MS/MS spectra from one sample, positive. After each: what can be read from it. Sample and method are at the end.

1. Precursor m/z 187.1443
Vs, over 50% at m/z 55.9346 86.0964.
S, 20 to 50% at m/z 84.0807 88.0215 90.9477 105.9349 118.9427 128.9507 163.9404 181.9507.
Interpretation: Ion formula C9H19N2O2+; adduct and structure open. A better scan would help confirm this. Much of the strong signal is not assigned to this ion. tR 2.4 min.

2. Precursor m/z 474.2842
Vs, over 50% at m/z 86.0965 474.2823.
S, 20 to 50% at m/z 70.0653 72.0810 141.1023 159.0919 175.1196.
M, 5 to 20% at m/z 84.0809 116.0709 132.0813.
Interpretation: Fragments with one fitting formula: 159.0919 C10H11N2+, 141.1023 C7H13N2O+, 132.0813 C9H10N+, 116.0709 C5H10NO2+, 86.0965 C5H12N+, 84.0809 C5H10N+, 72.0810 C4H10N+, 70.0653 C4H8N+. Often a marker: 159.0919 (tryptophan immonium), 86.0965 (leucine or isoleucine immonium), 84.0809 (lysine or pipecolate immonium); isomers are possible. Formula: undetermined. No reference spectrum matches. tR 3.4 min.

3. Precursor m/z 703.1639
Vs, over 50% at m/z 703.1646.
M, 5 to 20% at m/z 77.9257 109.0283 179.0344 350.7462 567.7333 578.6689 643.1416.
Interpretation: Best ion formula, uncertain: C34H32NaO15+. (p = 0.56). tR 7.4 min.
Peaks: 109.0283 C6H5O2+ | 179.0344 C9H7O4+ | 643.1416 C32H28NaO13+ | 703.1646 precursor

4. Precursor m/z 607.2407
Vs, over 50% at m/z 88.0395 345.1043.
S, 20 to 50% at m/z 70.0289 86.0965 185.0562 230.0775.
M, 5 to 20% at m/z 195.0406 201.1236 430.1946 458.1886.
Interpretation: Fragments with one fitting formula: 88.0395 C3H6NO2+, 86.0965 C5H12N+, 70.0289 C3H4NO+. Often a marker: 86.0965 (leucine or isoleucine immonium); isomers are possible. Formula: undetermined. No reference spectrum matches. tR 3.7 min.

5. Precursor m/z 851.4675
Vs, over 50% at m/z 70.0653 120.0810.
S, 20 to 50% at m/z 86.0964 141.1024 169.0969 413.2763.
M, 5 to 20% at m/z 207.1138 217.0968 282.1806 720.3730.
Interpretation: Ion C43H63N8O10+, likely [M+H]+ of C43H62N8O10; structure open. (p = 0.85). tR 5.1 min.
Ranked candidates for C43H62N8O10 [M+H]+: CC(C)CC(NC(=O)C(CC(C)C)NC(=O)C(C)NC(=O)C1CCCN1C(=O)C(Cc1ccccc1)NC(=O)CNC(=O)C(CO)NC(=O)C(N)Cc1ccccc1)C(=O)O (in silico): 0.10 | none of these: 0.90
Peaks: 70.0653 C4H8N+ | 86.0964 C5H12N+ | 120.0810 C8H10N+ | 141.1024 C7H13N2O+ | 169.0969 C8H13N2O2+ | 207.1138 C11H15N2O2+ | 217.0968 C12H13N2O2+ | 282.1806 C14H24N3O3+

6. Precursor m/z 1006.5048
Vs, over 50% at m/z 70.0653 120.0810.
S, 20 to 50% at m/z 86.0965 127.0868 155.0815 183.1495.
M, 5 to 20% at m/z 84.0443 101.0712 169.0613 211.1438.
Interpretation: Fragments with one fitting formula: 169.0613 C7H9N2O3+, 127.0868 C6H11N2O+, 120.0810 C8H10N+, 101.0712 C4H9N2O+, 86.0965 C5H12N+, 84.0443 C4H6NO+, 70.0653 C4H8N+. Often a marker: 120.0810 (phenylalanine immonium), 86.0965 (leucine or isoleucine immonium), 84.0443 (glutamate or glutamine fragment); isomers are possible. Formula: undetermined. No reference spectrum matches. tR 4.4 min.

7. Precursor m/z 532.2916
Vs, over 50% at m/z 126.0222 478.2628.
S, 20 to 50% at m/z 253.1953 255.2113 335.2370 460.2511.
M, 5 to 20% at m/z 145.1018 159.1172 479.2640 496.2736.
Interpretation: Fragments with one fitting formula: 159.1172 C12H15+, 145.1018 C11H13+. Formula: undetermined. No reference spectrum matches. tR 5.2 min.

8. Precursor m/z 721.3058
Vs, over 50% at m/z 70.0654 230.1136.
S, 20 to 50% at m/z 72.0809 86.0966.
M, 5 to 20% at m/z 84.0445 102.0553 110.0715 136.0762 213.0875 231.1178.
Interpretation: Fragments with one fitting formula: 136.0762 C8H10NO+, 110.0715 C5H8N3+, 102.0553 C4H8NO2+, 86.0966 C5H12N+, 84.0445 C4H6NO+, 72.0809 C4H10N+, 70.0654 C4H8N+. Often a marker: 110.0715 (histidine immonium), 86.0966 (leucine or isoleucine immonium), 70.0654 (proline immonium); isomers are possible. Formula: undetermined. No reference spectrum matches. tR 4.0 min.

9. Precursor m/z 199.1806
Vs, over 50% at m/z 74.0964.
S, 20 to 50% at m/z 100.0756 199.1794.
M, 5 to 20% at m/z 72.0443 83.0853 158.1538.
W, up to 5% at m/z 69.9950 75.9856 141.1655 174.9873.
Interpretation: Ion C11H23N2O+, likely [M+H]+ of C11H22N2O; structure open. (p = 0.82). tR 8.6 min.
Ranked candidates for C11H22N2O [M+H]+: 3-cyclohexyl-1,1-diethylurea, CCN(CC)C(=O)NC1CCCCC1: 0.36 | none of these: 0.64
Peaks: 72.0443 C3H6NO+ | 74.0964 C4H12N+ | 83.0853 C6H11+ | 100.0756 C5H10NO+ | 158.1538 C9H20NO+ | 199.1794 precursor

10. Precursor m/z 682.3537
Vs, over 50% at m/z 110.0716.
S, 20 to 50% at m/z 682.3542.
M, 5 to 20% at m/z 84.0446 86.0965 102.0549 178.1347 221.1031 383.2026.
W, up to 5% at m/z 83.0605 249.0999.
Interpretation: Ion C29H48N9O10+, likely [M+H]+ of C29H47N9O10; structure open. Likely class: Polypeptides. (p = 0.88). tR 3.4 min.
Peaks: 83.0605 C4H7N2+ | 84.0446 C4H6NO+ | 86.0965 C5H12N+ | 102.0549 C4H8NO2+ | 110.0716 C5H8N3+ | 178.1347 C10H16N3+ | 682.3542 precursor

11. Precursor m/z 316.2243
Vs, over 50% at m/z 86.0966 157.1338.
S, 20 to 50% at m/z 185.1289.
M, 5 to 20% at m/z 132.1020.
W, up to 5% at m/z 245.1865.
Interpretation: Ion C15H30N3O4+, likely [M+H]+ of C15H29N3O4; structure open. (p = 0.80). tR 4.2 min.
Peaks: 86.0966 C5H12N+ | 132.1020 C6H14NO2+ | 157.1338 C8H17N2O+ | 185.1289 C9H17N2O2+

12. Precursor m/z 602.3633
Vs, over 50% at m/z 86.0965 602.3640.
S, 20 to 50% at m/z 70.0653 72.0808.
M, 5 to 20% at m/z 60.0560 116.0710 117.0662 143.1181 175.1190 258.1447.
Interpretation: Best ion formula, uncertain: C25H48N9O8+. Another ion of the same compound would help confirm this. (p = 0.77). tR 3.4 min.
Peaks: 70.0653 C4H8N+ | 72.0808 C4H10N+ | 86.0965 C5H12N+ | 116.0710 C5H10NO2+ | 117.0662 C4H9N2O2+ | 143.1181 C7H15N2O+ | 175.1190 C6H15N4O2+ | 258.1447 C11H20N3O4+ | 602.3640 precursor

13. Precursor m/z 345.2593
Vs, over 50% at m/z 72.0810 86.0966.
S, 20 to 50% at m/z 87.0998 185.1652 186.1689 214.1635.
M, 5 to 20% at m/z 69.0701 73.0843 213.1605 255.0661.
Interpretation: Ion C17H34N3O4+, likely [M+H]+ of C17H33N3O4; structure open. What was isolated is the M+1 isotope of that ion. (p = 0.74). tR 4.2 min.

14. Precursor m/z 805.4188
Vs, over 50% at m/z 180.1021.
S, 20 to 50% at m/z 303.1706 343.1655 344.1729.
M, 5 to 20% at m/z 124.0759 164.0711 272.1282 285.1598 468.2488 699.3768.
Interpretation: Fragments with one fitting formula: 124.0759 C7H10NO+. Formula: undetermined. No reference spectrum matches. tR 6.0 min.

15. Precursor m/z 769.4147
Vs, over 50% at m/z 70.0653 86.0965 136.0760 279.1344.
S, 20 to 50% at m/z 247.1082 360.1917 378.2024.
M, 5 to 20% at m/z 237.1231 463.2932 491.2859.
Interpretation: Fragments with one fitting formula: 136.0760 C8H10NO+, 86.0965 C5H12N+, 70.0653 C4H8N+. Often a marker: 136.0760 (tyrosine immonium), 86.0965 (leucine or isoleucine immonium), 70.0653 (proline immonium); isomers are possible. Formula: undetermined. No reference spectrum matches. tR 4.7 min.

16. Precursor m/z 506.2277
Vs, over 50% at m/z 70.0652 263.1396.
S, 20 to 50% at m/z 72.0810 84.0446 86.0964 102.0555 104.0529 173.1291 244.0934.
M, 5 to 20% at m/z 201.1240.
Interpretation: Best ion formula, uncertain: C26H33N3NaO6+. Another ion of the same compound would help confirm this. (p = 0.58). tR 3.9 min.
Peaks: 70.0652 C4H8N+ | 72.0810 C4H10N+ | 84.0446 C4H6NO+ | 86.0964 C5H12N+ | 102.0555 C4H8NO2+ | 173.1291 C8H17N2O2+ | 201.1240 C9H17N2O3+ | 244.0934 C9H14N3O5+ | 263.1396 C14H19N2O3+

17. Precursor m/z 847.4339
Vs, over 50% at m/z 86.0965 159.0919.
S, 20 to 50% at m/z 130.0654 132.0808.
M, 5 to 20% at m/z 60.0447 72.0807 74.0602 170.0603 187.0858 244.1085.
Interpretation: Fragments with one fitting formula: 159.0919 C10H11N2+, 132.0808 C9H10N+, 130.0654 C9H8N+, 86.0965 C5H12N+, 74.0602 C3H8NO+, 72.0807 C4H10N+, 60.0447 C2H6NO+. Often a marker: 159.0919 (tryptophan immonium), 130.0654 (indole methylene), 86.0965 (leucine or isoleucine immonium); isomers are possible. Formula: undetermined. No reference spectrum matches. tR 4.4 min.

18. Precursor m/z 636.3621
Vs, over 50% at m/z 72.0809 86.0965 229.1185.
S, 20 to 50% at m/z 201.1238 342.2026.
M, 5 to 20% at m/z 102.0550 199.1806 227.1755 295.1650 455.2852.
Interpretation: Tentatively CCC(C)C(NC(=O)C(CCC(=O)O)NC(=O)C(N)C(C)C)C(=O)NC(CC(C)C)C(=O)NC(Cc1ccc(O)cc1)C(=O)O or a related isomer (C31H49N5O9, [M+H]+). Likely class: Carboxylic acids and derivatives. (p = 0.52). tR 4.4 min.
Ranked candidates for C31H49N5O9 [M+H]+: CCC(C)C(NC(=O)C(CCC(=O)O)NC(=O)C(N)C(C)C)C(=O)NC(CC(C)C)C(=O)NC(Cc1ccc(O)cc1)C(=O)O: 0.21 | CCC(C)C(NC(=O)C(CCC(=O)O)NC(=O)C(N)C(C)C)C(=O)NC(C(=O)NC(Cc1ccc(O)cc1)C(=O)O)C(C)CC (in silico): 0.05 | none of these: 0.74
Peaks: 72.0809 C4H10N+ | 86.0965 C5H12N+ | 102.0550 C4H8NO2+ | 199.1806 C11H23N2O+ | 201.1238 C9H17N2O3+ | 227.1755 C12H23N2O2+ | 229.1185 C10H17N2O4+ | 295.1650 C15H23N2O4+ | 342.2026 C16H28N3O5+ | 455.2852 C22H39N4O6+

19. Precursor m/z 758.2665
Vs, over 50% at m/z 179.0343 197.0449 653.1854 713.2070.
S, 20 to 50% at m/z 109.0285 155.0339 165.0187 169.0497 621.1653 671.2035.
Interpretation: Mass differences fit C2H7N to 713.2070. Fragments with one fitting formula: 109.0285 C6H5O2+. Formula: undetermined. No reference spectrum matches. tR 7.2 min.

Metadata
Source: Mus musculus
Instrument: Q Exactive
Study: Undernourished Mouse Metabolomics Protein Restriction
Keywords: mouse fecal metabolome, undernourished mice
